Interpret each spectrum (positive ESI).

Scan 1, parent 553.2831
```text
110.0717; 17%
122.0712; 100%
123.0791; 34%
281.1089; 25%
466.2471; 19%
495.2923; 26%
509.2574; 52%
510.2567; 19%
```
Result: Ion formula C23H46NaO13+; adduct and structure open. This ion alone may not settle the call. Elutes at 7.6 min.

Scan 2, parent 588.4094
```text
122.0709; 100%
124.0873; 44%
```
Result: [M+Na]+ of C30H55N5O5; best candidate, uncertain: O=C1CCCCCNC(=O)CCCCCNC(=O)CCCCCNC(=O)CCCCCNC(=O)CCCCCN1. This ion alone may not settle the call. Estimated probability 0.53. Elutes at 7.6 min.

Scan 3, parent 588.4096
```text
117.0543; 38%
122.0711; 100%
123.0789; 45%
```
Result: [M+Na]+ of C30H55N5O5; best candidate, uncertain: O=C1CCCCCNC(=O)CCCCCNC(=O)CCCCCNC(=O)CCCCCNC(=O)CCCCCN1. This ion alone may not settle the call. Estimated probability 0.53. Elutes at 7.7 min.

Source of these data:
Source given for the study: environmental samples
Acquired on: Q Exactive
Study design: Marine mesocosm experiment with a phytoplankton bloom, sampling dissolved organic matter, total organic matter, sea surface microlayer and filters over about six weeks. Runs are dated daily, so the design is a time course across sample types.
Preparation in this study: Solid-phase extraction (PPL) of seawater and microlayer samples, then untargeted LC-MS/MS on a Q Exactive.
Extract: solid-phase extraction (PPL)
Material: total organic matter
Setting: seaspray mesocosm
Dataset: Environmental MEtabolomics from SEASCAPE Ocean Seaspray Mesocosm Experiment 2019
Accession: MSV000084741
